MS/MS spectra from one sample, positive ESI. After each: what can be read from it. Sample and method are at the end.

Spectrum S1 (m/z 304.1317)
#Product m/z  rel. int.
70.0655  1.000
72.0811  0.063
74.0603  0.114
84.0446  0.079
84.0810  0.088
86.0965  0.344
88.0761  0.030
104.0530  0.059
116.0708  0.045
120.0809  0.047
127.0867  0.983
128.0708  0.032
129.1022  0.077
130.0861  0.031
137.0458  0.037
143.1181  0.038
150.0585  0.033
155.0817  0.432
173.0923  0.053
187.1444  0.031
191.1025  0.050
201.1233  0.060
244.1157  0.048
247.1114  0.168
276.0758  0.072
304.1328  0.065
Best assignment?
Ion C12H22N3O4S+, likely [M+H]+ of C12H21N3O4S; structure open. RT = 32 s.
Candidates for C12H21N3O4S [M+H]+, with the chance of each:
  Gly-Pro-Met, CSCCC(NC(=O)C1CCCN1C(=O)CN)C(=O)O, p=0.13
  other, p=0.87
Annotated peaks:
  304.1328: precursor
  247.1114: C10H19N2O3S+
  201.1233: C9H17N2O3+
  191.1025: C7H15N2O4+
  173.0923: C7H13N2O3+
  155.0817: C7H11N2O2+
  129.1022: C6H13N2O+
  127.0867: C6H11N2O+
  120.0809: C8H10N+
  116.0708: C5H10NO2+
  104.0530: C4H10NS+
  86.0965: C5H12N+
  84.0810: C5H10N+
  84.0446: C4H6NO+
  74.0603: C3H8NO+
  72.0811: C4H10N+
  70.0655: C4H8N+

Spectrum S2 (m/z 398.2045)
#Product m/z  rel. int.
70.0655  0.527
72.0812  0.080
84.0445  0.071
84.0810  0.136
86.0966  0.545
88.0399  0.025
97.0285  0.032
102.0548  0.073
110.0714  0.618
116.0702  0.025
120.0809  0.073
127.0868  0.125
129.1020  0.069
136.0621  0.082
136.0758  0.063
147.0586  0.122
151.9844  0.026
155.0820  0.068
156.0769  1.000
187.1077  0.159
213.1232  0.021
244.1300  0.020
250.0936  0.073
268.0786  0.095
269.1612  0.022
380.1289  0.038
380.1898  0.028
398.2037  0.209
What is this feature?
Best ion formula, uncertain: C17H28N5O6+. RT = 33 s.
Annotated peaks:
  398.2037: precursor
  250.0936: C10H12N5O3+
  187.1077: C8H15N2O3+
  156.0769: C6H10N3O2+
  155.0820: C7H11N2O2+
  136.0758: C8H10NO+
  136.0621: C5H6N5+
  129.1020: C6H13N2O+
  127.0868: C6H11N2O+
  120.0809: C8H10N+
  110.0714: C5H8N3+
  102.0548: C4H8NO2+
  86.0966: C5H12N+
  84.0810: C5H10N+
  84.0445: C4H6NO+
  72.0812: C4H10N+
  70.0655: C4H8N+

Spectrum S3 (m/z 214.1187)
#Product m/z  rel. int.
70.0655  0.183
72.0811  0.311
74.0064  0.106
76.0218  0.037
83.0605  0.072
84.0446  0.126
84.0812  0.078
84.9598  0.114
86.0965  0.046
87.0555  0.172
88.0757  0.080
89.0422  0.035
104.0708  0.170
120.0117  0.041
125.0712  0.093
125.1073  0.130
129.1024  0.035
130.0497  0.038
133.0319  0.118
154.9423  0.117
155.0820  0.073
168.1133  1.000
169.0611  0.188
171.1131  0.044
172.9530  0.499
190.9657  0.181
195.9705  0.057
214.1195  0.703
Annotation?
Ion C9H16N3O3+, likely [M+H]+ of C9H15N3O3; structure open. RT = 34 s.
Annotated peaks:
  214.1195: precursor
  171.1131: C8H15N2O2+
  169.0611: C7H9N2O3+
  168.1133: C8H14N3O+
  155.0820: C7H11N2O2+
  125.1073: C7H13N2+
  125.0712: C6H9N2O+
  104.0708: C4H10NO2+
  88.0757: C4H10NO+
  87.0555: C3H7N2O+
  86.0965: C5H12N+
  84.0812: C5H10N+
  84.0446: C4H6NO+
  83.0605: C4H7N2+
  72.0811: C4H10N+
  70.0655: C4H8N+

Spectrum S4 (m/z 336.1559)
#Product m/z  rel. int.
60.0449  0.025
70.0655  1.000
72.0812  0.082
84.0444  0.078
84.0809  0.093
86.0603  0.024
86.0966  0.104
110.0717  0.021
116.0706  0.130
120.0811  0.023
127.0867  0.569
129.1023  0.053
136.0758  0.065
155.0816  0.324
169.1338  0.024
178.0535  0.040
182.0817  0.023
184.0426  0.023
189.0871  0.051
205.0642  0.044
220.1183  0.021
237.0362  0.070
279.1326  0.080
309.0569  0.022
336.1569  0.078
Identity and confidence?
[M+H]+ of C16H21N3O5; probably Gly-Pro-Tyr, NCC(=O)N1CCCC1C(=O)NC(Cc1ccc(O)cc1)C(=O)O or a near isomer. RT = 34 s.
Candidates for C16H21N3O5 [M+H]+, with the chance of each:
  Gly-Pro-Tyr, NCC(=O)N1CCCC1C(=O)NC(Cc1ccc(O)cc1)C(=O)O, p=0.71
  other, p=0.29
Annotated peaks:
  336.1569: precursor
  205.0642: C15H9O+
  189.0871: C7H13N2O4+
  155.0816: C7H11N2O2+
  136.0758: C8H10NO+
  129.1023: C6H13N2O+
  127.0867: C6H11N2O+
  116.0706: C5H10NO2+
  86.0966: C5H12N+
  84.0809: C5H10N+
  84.0444: C4H6NO+
  72.0812: C4H10N+
  70.0655: C4H8N+

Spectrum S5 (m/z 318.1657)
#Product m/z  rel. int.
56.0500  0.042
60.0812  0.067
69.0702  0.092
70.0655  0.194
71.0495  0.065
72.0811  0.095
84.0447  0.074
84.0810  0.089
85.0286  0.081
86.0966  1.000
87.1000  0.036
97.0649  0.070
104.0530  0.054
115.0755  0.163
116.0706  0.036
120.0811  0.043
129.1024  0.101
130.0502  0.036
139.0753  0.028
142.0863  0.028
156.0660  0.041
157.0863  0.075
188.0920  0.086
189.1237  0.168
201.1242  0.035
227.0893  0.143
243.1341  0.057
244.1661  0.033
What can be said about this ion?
Ion C13H24N3O6+, likely [M+H]+ of C13H23N3O6; structure open. Class: Polypeptides. This scan alone may not settle the call. RT = 35 s.
Annotated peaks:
  243.1341: C11H19N2O4+
  227.0893: C9H13N3O4+•
  189.1237: C8H17N2O3+
  188.0920: C8H14NO4+
  157.0863: C8H13O3+
  156.0660: C7H10NO3+
  129.1024: C6H13N2O+
  120.0811: C8H10N+
  115.0755: C6H11O2+
  97.0649: C6H9O+
  86.0966: C5H12N+
  85.0286: C4H5O2+
  84.0810: C5H10N+
  84.0447: C4H6NO+
  72.0811: C4H10N+
  71.0495: C4H7O+
  70.0655: C4H8N+
  69.0702: C5H9+
  60.0812: C3H10N+
  56.0500: C3H6N+

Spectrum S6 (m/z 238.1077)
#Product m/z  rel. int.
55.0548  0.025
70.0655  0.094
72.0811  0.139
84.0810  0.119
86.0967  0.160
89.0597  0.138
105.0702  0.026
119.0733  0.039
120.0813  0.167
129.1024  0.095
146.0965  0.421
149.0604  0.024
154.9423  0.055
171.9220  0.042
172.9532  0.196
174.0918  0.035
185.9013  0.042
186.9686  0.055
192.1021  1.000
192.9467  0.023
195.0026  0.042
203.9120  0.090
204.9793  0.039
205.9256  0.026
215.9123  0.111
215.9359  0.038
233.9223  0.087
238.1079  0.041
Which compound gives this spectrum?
Ion C12H16NO4+, likely [M+H]+ of C12H15NO4; structure open. RT = 37 s.
Annotated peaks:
  238.1079: precursor
  192.1021: C11H14NO2+
  146.0965: C10H12N+
  120.0813: C8H10N+
  89.0597: C4H9O2+
  86.0967: C5H12N+
  84.0810: C5H10N+
  72.0811: C4H10N+
  70.0655: C4H8N+

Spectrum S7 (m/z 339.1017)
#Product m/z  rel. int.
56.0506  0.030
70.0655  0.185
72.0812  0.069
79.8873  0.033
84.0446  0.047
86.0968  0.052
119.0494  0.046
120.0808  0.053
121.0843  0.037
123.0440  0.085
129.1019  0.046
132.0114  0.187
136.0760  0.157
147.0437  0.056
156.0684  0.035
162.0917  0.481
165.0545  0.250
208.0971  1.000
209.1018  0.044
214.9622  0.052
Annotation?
Low-mass fragments fit 136.0760 C8H10NO+, 123.0440 C7H7O2+, 120.0808 C8H10N+, 86.0968 C5H12N+, 72.0812 C4H10N+, 70.0655 C4H8N+. Ranked ion formulas (unconfirmed): C15H19N2O5S+ (score 0.16, explains 85%). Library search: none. RT = 48 s

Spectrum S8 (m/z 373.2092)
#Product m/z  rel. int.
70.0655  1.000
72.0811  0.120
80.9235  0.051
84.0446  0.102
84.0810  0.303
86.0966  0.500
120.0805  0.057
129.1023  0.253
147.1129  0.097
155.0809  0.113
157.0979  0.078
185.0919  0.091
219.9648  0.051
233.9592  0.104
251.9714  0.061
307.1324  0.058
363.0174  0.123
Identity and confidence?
Low-mass fragments fit 157.0979 C7H13N2O2+, 147.1129 C6H15N2O2+, 129.1023 C6H13N2O+, 120.0805 C8H10N+, 86.0966 C5H12N+, 84.0810 C5H10N+, 84.0446 C4H6NO+, 72.0811 C4H10N+, 70.0655 C4H8N+. No formula scored well. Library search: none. RT = 52 s
